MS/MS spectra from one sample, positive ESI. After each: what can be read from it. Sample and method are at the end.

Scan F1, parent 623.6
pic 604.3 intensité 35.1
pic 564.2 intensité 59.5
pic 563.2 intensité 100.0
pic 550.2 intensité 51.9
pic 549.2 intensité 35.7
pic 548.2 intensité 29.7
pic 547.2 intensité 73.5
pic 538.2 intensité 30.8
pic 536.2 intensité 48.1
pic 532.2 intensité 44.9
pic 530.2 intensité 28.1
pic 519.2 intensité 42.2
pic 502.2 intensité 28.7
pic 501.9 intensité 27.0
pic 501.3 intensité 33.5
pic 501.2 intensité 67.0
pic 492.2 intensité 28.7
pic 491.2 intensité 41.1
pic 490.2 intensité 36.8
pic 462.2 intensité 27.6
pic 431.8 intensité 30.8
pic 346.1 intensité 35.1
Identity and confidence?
Best ion formula, uncertain: C39H75O5+. A better scan would help confirm this. RT = 8.2 min

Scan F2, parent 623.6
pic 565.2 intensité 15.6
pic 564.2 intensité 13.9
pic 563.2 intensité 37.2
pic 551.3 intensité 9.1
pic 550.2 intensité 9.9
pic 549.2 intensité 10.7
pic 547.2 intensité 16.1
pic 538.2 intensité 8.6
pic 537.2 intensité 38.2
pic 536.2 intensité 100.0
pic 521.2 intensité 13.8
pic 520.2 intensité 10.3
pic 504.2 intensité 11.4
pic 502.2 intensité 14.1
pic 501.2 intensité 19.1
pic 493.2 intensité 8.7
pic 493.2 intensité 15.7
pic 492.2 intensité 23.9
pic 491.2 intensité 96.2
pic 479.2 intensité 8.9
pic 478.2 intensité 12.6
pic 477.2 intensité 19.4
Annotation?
Best ion formula, uncertain: C39H75O5+. A better scan would help confirm this. RT = 8.2 min

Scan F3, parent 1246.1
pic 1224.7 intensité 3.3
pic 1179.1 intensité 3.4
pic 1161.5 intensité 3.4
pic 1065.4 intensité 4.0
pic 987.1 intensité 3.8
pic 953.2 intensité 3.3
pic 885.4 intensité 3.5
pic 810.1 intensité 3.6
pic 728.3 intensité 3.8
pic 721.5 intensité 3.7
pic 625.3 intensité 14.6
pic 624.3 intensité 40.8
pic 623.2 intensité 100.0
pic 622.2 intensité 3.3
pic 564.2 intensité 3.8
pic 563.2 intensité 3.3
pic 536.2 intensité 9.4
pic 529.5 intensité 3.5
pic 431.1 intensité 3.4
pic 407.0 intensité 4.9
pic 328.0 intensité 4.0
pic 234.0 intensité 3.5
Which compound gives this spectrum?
Best ion formula, uncertain: C78H149O10+. This ion alone may not settle the call. RT = 8.3 min

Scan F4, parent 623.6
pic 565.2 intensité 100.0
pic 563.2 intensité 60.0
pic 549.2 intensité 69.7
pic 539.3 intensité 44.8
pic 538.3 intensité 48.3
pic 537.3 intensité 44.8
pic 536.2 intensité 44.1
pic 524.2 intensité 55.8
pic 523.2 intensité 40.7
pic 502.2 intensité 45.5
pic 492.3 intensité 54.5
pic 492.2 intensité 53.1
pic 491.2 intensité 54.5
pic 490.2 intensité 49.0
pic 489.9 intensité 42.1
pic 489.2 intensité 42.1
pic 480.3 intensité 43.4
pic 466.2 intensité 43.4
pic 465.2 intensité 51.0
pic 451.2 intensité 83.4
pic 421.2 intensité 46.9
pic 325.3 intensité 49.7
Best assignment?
Best ion formula, uncertain: C39H75O5+. A better scan would help confirm this. RT = 8.4 min

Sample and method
Species: Cyanobacteria
MS platform: maXis
Preparation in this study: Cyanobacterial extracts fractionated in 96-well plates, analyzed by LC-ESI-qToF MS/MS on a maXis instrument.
Method: LC-ESI-qToF MS/MS, maXis
Data set: Cyanobacteria
